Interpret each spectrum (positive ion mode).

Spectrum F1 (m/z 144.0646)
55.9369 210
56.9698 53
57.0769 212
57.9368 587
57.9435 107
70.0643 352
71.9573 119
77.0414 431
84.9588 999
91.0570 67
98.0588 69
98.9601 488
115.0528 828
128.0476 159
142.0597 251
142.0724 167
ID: Losses from the precursor: C2H2O3 to 70.0643. Fragments with one fitting formula: 70.0643 C4H8N+. No formula scored well. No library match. RT 25.4 min.

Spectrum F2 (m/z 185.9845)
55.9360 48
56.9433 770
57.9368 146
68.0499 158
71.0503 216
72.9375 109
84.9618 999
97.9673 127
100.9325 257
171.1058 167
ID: Reads as inorganic or metal-containing ion. RT 25.4 min.

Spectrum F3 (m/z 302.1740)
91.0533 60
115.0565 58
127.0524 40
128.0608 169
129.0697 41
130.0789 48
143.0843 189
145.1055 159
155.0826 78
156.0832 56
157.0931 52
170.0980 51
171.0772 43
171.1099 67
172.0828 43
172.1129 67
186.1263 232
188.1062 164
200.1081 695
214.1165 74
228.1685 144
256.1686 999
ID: Losses from the precursor: CH2O2 to 256.1686. Candidate ion formulas, none certain: C18H24NO3+, score 0.93. If right, neutral C18H23NO3, [M+H]+. Assuming C18H24NO3+: assigned ions: 256.1686 C17H22NO+, 200.1081 C13H14NO+, 188.1062 C12H14NO+, 172.1129 C12H14N+, 129.0697 C10H9+, 91.0533 C7H7+. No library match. RT 25.5 min.

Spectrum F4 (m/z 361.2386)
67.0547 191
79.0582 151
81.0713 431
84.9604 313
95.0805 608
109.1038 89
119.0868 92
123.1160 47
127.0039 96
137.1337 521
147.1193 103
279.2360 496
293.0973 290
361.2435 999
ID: Fragments with one fitting formula: 137.1337 C10H17+, 119.0868 C9H11+, 67.0547 C5H7+. No formula scored well. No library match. RT 25.5 min.

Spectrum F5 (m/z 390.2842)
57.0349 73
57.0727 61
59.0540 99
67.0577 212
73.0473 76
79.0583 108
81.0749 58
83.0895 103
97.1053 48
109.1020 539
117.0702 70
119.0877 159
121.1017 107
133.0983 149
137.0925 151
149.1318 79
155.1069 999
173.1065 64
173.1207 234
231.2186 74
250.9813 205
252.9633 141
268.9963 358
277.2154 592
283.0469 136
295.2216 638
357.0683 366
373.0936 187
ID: Ion formula C20H40NO6+; adduct and structure open. Much of the strong signal is not assigned to this ion. RT 25.5 min.

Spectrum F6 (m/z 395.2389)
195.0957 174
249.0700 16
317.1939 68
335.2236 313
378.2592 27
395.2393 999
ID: Ion formula probably C20H36NaO6+. RT 25.5 min.
Peak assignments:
317.1939 = C14H30NaO6+ (loss of C6H6)
335.2236 = C20H31O4+ (loss of H5NaO2)
395.2393 = C20H36NaO6+ precursor

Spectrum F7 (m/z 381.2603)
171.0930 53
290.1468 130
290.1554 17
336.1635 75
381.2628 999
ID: Ion formula probably C20H38NaO5+. This ion alone may not settle the call. RT 25.6 min.

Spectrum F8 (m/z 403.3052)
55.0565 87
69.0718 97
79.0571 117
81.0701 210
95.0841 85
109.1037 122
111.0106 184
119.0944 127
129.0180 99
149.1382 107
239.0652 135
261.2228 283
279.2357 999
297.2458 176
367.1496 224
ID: Ion formula probably C22H43O6+. Much of the strong signal is not assigned to this ion. RT 25.6 min.

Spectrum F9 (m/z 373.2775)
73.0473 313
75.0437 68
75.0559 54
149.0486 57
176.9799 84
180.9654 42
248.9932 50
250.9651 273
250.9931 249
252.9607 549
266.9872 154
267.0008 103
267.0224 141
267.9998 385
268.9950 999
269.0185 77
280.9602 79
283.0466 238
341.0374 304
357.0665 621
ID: Fragments with one fitting formula: 75.0559 C2H7N2O+, 75.0437 C3H7O2+. No formula scored well. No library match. RT 25.6 min.

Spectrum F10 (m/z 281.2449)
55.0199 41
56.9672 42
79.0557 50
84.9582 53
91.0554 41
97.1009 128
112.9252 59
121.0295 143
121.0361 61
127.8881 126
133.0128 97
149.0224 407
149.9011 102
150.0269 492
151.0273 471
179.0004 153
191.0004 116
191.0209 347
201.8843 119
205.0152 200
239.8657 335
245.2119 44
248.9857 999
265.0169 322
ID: Ion formula probably C18H33O2+. This spectrum alone may not be enough to confirm it. Much of the strong signal is not assigned to this ion. RT 25.7 min.

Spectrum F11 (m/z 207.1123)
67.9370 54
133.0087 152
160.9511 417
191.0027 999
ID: Ion formula probably C11H15N2O2+. Much of the strong signal is not assigned to this ion. RT 25.7 min.

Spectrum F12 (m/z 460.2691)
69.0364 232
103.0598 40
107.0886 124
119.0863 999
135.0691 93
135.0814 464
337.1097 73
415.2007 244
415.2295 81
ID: Fragments with one fitting formula: 135.0814 C9H11O+, 119.0863 C9H11+. Candidate ion formulas, none certain: C26H38NO6+, score 0.18. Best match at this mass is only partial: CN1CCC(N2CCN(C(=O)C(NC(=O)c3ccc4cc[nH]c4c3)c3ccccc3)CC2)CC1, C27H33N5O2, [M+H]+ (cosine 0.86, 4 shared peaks). RT 25.7 min.

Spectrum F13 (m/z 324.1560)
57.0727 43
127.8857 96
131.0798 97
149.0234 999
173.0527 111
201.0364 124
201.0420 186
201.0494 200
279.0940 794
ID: Ion formula C18H23NNaO3+; adduct and structure open. This ion alone may not settle the call. RT 25.8 min.

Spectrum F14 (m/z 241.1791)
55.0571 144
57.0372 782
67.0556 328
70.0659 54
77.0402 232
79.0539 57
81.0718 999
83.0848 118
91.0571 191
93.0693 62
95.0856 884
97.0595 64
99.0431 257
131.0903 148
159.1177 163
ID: Ion formula probably C14H25O3+. Much of the strong signal is not assigned to this ion. RT 25.8 min.

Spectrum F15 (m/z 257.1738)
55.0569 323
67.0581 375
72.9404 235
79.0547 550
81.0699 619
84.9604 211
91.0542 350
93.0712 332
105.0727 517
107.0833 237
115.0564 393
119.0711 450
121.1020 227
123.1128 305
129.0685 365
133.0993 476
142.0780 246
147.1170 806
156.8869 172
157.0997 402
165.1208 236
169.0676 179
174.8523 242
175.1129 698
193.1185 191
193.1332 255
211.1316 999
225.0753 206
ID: Ion C14H25O4+, likely [M+H]+ of C14H24O4; structure open. RT 25.8 min.

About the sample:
Source given for the study: vinegar
Mass spectrometer: Agilent 5977B,  TripleTOF5600
Material: commercial vinegar
Study: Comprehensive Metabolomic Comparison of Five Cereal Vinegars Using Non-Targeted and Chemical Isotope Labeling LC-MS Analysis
